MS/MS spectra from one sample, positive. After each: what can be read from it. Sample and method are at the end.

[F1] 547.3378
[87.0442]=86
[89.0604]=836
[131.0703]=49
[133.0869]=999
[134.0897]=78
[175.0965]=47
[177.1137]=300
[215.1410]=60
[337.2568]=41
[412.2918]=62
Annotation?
Small ions: 89.0604 C4H9O2+, 87.0442 C4H7O2+. RT 3.8 min.

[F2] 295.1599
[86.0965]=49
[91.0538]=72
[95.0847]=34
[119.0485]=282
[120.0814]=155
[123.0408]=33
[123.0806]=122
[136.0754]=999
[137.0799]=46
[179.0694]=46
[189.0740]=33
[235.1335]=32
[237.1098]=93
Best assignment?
Small ions: 91.0538 C7H7+. Candidate ion formulas, none certain: C10H23N4O6+ (score 0.11, explains 79%). RT 1.6 min.

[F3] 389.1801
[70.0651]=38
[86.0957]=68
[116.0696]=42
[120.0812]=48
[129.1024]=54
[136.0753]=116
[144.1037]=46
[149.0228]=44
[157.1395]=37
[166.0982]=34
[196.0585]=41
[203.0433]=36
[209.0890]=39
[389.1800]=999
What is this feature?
C19H25N4O5+; most likely C19H24N4O5 as [M+H]+. No structure assigned. A better scan would help confirm this. RT 3.0 min.
Peak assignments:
  70.0651 C4H8N+
  86.0957 C5H12N+
  116.0696 C5H10NO2+
  120.0812 C8H10N+
  129.1024 C6H13N2O+
  136.0753 C8H10NO+
  149.0228 C8H5O3+
  196.0585 C9H10NO4+
  203.0433 C10H7N2O3+
  389.1800 C19H25N4O5+ precursor

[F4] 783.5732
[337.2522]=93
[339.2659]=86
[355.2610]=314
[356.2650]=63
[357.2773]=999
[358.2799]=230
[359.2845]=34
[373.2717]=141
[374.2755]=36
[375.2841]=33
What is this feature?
Tentatively CC(CCC(=O)O)C1CCC2C3C(O)CC4CC(OC(=O)CCC(C)C5CCC6C7C(O)CC8CC(O)CCC8(C)C7CC(O)C56C)CCC4(C)C3CCC12C or a related isomer (C48H78O8, [M+H]+). RT 6.5 min.
Peak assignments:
  337.2522 C24H33O+
  339.2659 C24H35O+
  355.2610 C24H35O2+
  357.2773 C24H37O2+
  373.2717 C24H37O3+
Structure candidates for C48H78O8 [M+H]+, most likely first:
  24% CC(CCC(=O)O)C1CCC2C3C(O)CC4CC(OC(=O)CCC(C)C5CCC6C7C(O)CC8CC(O)CCC8(C)C7CC(O)C56C)CCC4(C)C3CCC12C
  10% CC(CCC(=O)OC1CCC2(C)C(C1)CC(O)C1C2CC(O)C2(C)C(C(C)CCC(=O)O)CCC12)C1CCC2C3CCC4CC(O)CCC4(C)C3CC(O)C12C
  7% CC(CCC(=O)OC1CCC2(C)C(C1)CC(O)C1C2CC(O)C2(C)C(C(C)CCC(=O)O)CCC12)C1CCC2C3C(O)CC4CC(O)CCC4(C)C3CCC12C
  59% none of these

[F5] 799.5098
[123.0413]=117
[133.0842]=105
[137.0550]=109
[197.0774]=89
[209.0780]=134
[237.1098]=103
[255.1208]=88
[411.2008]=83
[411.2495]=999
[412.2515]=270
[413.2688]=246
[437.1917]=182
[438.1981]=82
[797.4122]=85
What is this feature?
Tentative composition C48H72NaO8+. RT 6.2 min.
Peak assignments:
  123.0413 C5H8NaO2+
  137.0550 C6H10NaO2+
  197.0774 C8H14NaO4+
  413.2688 C26H37O4+

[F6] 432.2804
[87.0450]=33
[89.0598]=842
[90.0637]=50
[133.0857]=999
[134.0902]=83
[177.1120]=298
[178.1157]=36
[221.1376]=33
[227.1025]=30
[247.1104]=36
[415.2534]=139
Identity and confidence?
Tentatively Nonaethylene glycol, OCCOCCOCCOCCOCCOCCOCCOCCOCCO (C18H38O10, [M+NH4]+). This ion alone may not settle the call. RT 3.5 min.
Peak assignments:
  89.0598 C4H9O2+
  133.0857 C6H13O3+
  177.1120 C8H17O4+
  415.2534 C18H39O10+ (NH3 lost)

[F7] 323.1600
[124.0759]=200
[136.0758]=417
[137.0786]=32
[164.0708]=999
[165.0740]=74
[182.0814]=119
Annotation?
Tentative composition C16H23N2O5+. RT 3.7 min.
Peak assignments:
  124.0759 C7H10NO+
  136.0758 C8H10NO+
  164.0708 C9H10NO2+
  182.0814 C9H12NO3+

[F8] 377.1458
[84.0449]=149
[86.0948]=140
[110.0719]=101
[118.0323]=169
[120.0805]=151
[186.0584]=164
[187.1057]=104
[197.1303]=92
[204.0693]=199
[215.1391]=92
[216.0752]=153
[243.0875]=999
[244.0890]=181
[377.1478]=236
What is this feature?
Tentatively Riboflavin, Cc1cc2nc3c(=O)[nH]c(=O)nc-3n(CC(O)C(O)C(O)CO)c2cc1C (C17H20N4O6, [M+H]+). RT 3.3 min.
Peak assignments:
  84.0449 C4H6NO+
  86.0948 C5H12N+
  120.0805 C8H10N+
  187.1057 C8H15N2O3+
  197.1303 C15H17+
  216.0752 C11H10N3O2+
  377.1478 C17H21N4O6+ precursor
Structure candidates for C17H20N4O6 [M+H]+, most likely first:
  58% Riboflavin, Cc1cc2nc3c(=O)[nH]c(=O)nc-3n(CC(O)C(O)C(O)CO)c2cc1C
  5% Cc1ccc2c(nc3c(=O)[nH]c(=O)nc-3n2CC(O)C(O)C(O)CO)c1C
  5% Cc1cc2nc3[nH]c(=O)n(CC(O)C(O)C(O)CO)c(=O)c3nc2cc1C
  32% none of these

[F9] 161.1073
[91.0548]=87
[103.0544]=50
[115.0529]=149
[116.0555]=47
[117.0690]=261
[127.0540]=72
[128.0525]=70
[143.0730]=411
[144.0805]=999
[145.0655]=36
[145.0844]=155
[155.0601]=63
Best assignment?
Likely Tryptamine, NCCc1c[nH]c2ccccc12 (C10H12N2, [M+H]+). RT 1.2 min.
Peak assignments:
  91.0548 C7H7+ (C3H6N2 lost)
  103.0544 C8H7+ (C2H6N2 lost)
  115.0529 C9H7+ (CH6N2 lost)
  117.0690 C9H9+ (CH4N2 lost)
  144.0805 C10H10N+ (NH3 lost)
Structure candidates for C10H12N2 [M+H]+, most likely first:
  83% Tryptamine, NCCc1c[nH]c2ccccc12
  17% none of these

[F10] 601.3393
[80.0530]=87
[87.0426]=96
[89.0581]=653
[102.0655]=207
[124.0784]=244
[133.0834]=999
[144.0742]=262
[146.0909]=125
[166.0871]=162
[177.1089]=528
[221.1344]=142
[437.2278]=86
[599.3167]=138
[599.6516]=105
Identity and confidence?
Small ions: 89.0581 C4H9O2+, 87.0426 C4H7O2+. RT 5.0 min.

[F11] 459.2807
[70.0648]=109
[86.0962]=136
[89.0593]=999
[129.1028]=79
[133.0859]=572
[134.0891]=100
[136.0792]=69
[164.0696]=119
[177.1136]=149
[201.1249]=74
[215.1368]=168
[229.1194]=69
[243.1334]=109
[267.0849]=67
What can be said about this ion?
Small ions: 129.1028 C6H13N2O+, 89.0593 C4H9O2+, 86.0962 C5H12N+, 70.0648 C4H8N+. RT 3.6 min.

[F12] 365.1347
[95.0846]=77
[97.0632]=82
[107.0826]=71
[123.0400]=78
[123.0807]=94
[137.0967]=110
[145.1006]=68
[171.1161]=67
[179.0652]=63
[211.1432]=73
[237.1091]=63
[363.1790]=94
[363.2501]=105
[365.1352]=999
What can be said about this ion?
Tentative composition C20H22NaO5+. RT 7.1 min.
Peak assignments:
  95.0846 C7H11+
  123.0400 C5H8NaO2+
  123.0807 C8H11O+
  137.0967 C9H13O+
  145.1006 C11H13+
  171.1161 C13H15+
  179.0652 C8H12NaO3+
  365.1352 C20H22NaO5+ precursor

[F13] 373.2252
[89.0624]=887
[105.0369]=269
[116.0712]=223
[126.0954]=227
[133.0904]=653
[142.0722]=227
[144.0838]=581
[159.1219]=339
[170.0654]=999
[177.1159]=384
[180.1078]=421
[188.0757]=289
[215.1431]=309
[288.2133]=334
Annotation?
Small ions: 159.1219 C6H15N4O+, 116.0712 C5H10NO2+. RT 4.2 min.

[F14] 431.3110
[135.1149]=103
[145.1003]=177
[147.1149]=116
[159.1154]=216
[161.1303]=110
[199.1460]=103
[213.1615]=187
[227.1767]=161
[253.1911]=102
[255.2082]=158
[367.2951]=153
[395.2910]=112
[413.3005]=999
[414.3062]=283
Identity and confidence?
[M+H-2H2O]+ of C27H46O6; probably CC(CCCC(CO)C(=O)O)C1CCC2C3C(O)CC4CC(O)CCC4(C)C3CC(O)C12C or a near isomer. RT 6.0 min.
Peak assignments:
  135.1149 C10H15+
  145.1003 C11H13+
  147.1149 C11H15+
  159.1154 C12H15+
  161.1303 C12H17+
  199.1460 C15H19+
  213.1615 C16H21+
  227.1767 C17H23+
  255.2082 C19H27+
  367.2951 C26H39O+ (CH2O2 + H2O lost)
  395.2910 C27H39O2+ (2 H2O lost)
  413.3005 C27H41O3+ (H2O lost)
Structure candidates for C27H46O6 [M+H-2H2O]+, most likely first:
  31% CC(CCCC(CO)C(=O)O)C1CCC2C3C(O)CC4CC(O)CCC4(C)C3CC(O)C12C
  7% CC(CCC(O)C(C)C(=O)O)C1CCC2C3C(O)CC4CC(O)CCC4(C)C3CC(O)C12C
  4% CC(CC(O)CC(C)C1CCC2C3C(O)CC4CC(O)CCC4(C)C3CC(O)C12C)C(=O)O
  58% none of these

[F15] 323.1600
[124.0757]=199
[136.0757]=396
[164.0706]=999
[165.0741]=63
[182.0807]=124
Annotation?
Tentative composition C16H23N2O5+. RT 3.7 min.
Peak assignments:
  124.0757 C7H10NO+
  136.0757 C8H10NO+
  164.0706 C9H10NO2+
  182.0807 C9H12NO3+

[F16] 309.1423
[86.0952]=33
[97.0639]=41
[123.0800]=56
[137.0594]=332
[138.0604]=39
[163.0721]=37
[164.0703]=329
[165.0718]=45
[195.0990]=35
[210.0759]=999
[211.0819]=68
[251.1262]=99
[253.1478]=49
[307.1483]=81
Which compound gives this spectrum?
C15H21N2O5+; most likely C15H20N2O5 as [M+H]+. No structure assigned. RT 2.6 min.
Peak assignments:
  97.0639 C6H9O+
  123.0800 C8H11O+
  137.0594 C8H9O2+
  164.0703 C9H10NO2+
  210.0759 C10H12NO4+ (C5H9NO lost)
  251.1262 C14H19O4+ (CH2N2O lost)

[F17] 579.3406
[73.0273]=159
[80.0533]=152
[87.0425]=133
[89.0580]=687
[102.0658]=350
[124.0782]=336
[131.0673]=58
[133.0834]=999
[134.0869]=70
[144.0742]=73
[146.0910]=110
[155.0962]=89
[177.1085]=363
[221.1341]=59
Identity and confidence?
Small ions: 89.0580 C4H9O2+, 87.0425 C4H7O2+, 73.0273 C3H5O2+. RT 5.0 min.

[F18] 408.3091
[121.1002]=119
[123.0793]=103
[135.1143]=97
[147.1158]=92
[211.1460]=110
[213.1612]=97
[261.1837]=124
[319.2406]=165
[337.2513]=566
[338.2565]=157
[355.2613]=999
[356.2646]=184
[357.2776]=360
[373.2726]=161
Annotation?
Tentatively 7alpha-hydroxy-3-oxo-5beta-cholan-24-oate, CC(CCC(=O)O)C1CCC2C3C(O)CC4CC(=O)CCC4(C)C3CCC12C or a related isomer (C24H38O4, [M+NH4]+). RT 6.5 min.
Peak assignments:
  121.1002 C9H13+
  123.0793 C8H11O+
  147.1158 C11H15+
  211.1460 C16H19+
  213.1612 C16H21+
  261.1837 C17H25O2+
  319.2406 C24H31+ (H11NO4 lost)
  337.2513 C24H33O+ (H9NO3 lost)
  355.2613 C24H35O2+ (2 H2O + NH3 lost)
  373.2726 C24H37O3+ (H2O + NH3 lost)
Structure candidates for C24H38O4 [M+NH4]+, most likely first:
  40% 7alpha-hydroxy-3-oxo-5beta-cholan-24-oate, CC(CCC(=O)O)C1CCC2C3C(O)CC4CC(=O)CCC4(C)C3CCC12C
  24% 12alpha-hydroxy-3-oxo-5beta-cholan-24-oate, CC(CCC(=O)O)C1CCC2C3CCC4CC(=O)CCC4(C)C3CC(O)C12C
  6% 3beta-Hydroxy-11-oxo-5beta-cholan-24-oic Acid, CC(CCC(=O)O)C1CCC2C3CCC4CC(O)CCC4(C)C3C(=O)CC12C
  5% CC(CCC(=O)O)C1CCC2C3CC(=O)C4CC(O)CCC4(C)C3CCC12C
  25% none of these

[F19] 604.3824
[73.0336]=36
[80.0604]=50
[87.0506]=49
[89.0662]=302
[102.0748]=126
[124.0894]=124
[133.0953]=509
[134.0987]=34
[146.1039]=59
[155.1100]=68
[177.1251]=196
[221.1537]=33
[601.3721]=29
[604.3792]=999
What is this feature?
Small ions: 133.0953 C5H13N2O2+. RT 4.6 min.

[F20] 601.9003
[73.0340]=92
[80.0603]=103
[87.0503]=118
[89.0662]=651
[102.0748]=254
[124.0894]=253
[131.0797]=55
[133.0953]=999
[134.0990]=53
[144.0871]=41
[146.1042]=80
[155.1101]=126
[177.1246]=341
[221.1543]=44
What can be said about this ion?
Small ions: 133.0953 C5H13N2O2+, 131.0797 C5H11N2O2+. RT 4.6 min.

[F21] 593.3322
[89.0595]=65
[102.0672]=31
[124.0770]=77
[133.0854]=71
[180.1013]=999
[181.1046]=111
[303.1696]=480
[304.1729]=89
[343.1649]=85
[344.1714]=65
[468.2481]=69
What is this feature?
Tentatively Urobilinogen, CCC1=C(C)C(Cc2[nH]c(Cc3[nH]c(CC4NC(=O)C(C)=C4CC)c(C)c3CCC(=O)O)c(CCC(=O)O)c2C)NC1=O (C33H44N4O6, [M+H]+). Class: Tetrapyrroles and derivatives. RT 5.8 min.
Peak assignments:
  180.1013 C10H14NO2+
  303.1696 C17H23N2O3+
Structure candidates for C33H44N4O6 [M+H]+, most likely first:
  64% Urobilinogen, CCC1=C(C)C(Cc2[nH]c(Cc3[nH]c(CC4NC(=O)C(C)=C4CC)c(C)c3CCC(=O)O)c(CCC(=O)O)c2C)NC1=O
  6% CCC1=C(C)C(Cc2[nH]c(Cc3[nH]c(CC4NC(=O)C(CC)=C4C)c(C)c3CCC(=O)O)c(CCC(=O)O)c2C)NC1=O
  30% none of these

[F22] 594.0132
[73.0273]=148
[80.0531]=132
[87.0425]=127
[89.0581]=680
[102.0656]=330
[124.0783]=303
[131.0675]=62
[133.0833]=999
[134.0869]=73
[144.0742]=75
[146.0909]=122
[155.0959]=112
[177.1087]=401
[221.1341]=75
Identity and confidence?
Small ions: 89.0581 C4H9O2+, 87.0425 C4H7O2+, 73.0273 C3H5O2+. RT 5.0 min.

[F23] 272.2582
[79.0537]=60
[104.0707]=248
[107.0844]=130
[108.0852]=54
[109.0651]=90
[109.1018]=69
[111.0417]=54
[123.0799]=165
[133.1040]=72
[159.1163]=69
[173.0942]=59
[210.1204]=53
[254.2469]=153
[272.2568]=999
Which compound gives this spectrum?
C16H34NO2+; most likely C16H33NO2 as [M+H]+. No structure assigned. RT 5.9 min.
Peak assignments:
  79.0537 C6H7+
  104.0707 C4H10NO2+
  107.0844 C8H11+
  109.0651 C7H9O+
  109.1018 C8H13+
  123.0799 C8H11O+
  254.2469 C16H32NO+ (H2O lost)
  272.2568 C16H34NO2+ precursor
Structure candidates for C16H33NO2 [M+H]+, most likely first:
  23% 2-(Dodecyldimethylammonio)acetate, CCCCCCCCCCCC[N+](C)(C)CC(=O)[O-]
  77% none of these

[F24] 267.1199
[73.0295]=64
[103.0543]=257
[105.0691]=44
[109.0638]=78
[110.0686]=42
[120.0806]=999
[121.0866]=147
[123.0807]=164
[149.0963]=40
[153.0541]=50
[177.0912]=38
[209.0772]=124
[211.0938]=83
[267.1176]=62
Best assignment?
Small ions: 120.0806 C8H10N+, 103.0543 C8H7+, 73.0295 C3H5O2+. RT 1.7 min.

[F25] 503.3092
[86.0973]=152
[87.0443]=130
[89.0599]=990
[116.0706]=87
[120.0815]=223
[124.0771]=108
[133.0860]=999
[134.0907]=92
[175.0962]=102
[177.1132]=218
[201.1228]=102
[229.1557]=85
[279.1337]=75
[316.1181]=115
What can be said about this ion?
Small ions: 116.0706 C5H10NO2+, 89.0599 C4H9O2+, 87.0443 C4H7O2+, 86.0973 C5H12N+. Candidate ion formulas, none certain: C28H43N2O6+ (score 0.32, explains 85%). RT 3.7 min.

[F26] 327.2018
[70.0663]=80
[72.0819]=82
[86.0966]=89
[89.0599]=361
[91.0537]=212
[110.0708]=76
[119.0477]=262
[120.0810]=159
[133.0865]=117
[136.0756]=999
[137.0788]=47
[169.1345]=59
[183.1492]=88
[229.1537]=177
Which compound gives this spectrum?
Small ions: 120.0810 C8H10N+, 89.0599 C4H9O2+, 86.0966 C5H12N+, 72.0819 C4H10N+, 70.0663 C4H8N+. Candidate ion formulas, none certain: C15H27N4O4+ (score 0.17, explains 91%). RT 3.1 min.

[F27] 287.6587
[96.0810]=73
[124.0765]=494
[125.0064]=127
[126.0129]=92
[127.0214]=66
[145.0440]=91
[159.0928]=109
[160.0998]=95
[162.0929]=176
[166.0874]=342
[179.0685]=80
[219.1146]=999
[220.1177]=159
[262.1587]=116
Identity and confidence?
No confident match or formula. RT 3.8 min.

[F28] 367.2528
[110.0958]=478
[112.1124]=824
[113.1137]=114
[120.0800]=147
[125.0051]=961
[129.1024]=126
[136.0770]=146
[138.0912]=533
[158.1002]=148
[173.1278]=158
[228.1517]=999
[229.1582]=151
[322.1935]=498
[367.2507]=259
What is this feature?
Precursor loses C2H7N to 322.1935. Small ions: 112.1124 C7H14N+. RT 3.4 min.

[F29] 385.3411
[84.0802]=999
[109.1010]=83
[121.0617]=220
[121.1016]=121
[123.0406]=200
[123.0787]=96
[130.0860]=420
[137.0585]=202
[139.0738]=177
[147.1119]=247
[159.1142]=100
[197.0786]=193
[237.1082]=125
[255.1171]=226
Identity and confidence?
Tentatively Lys-C16:0, CCCCCCCCCCCCCCCC(=O)NC(CCCCN)C(=O)O or a related isomer (C22H44N2O3, [M+H]+). Class: Carboxylic acids and derivatives. RT 6.9 min.
Peak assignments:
  84.0802 C5H10N+
  109.1010 C8H13+
  121.0617 C3H9N2O3+
  121.1016 C9H13+
  123.0787 C8H11O+
  130.0860 C6H12NO2+
  137.0585 C8H9O2+
  139.0738 C8H11O2+
  147.1119 C6H15N2O2+
Structure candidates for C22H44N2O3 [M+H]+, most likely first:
  24% Lys-C16:0, CCCCCCCCCCCCCCCC(=O)NC(CCCCN)C(=O)O
  6% 2-amino-6-(hexadecanoylamino)hexanoic acid, CCCCCCCCCCCCCCCC(=O)NCCCCC(N)C(=O)O
  70% none of these

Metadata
Species: Homo sapiens
MS platform: maXis
Preparation in this study: Dry fecal swabs extracted with 90% ethanol, resuspended in 50% methanol; internal standards sulfonamides; C18 reverse-phase UHPLC, Bruker maXis Impact HD, positive ESI.
Run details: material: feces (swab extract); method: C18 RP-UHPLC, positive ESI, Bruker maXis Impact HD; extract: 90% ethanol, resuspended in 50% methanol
Title: feeding study
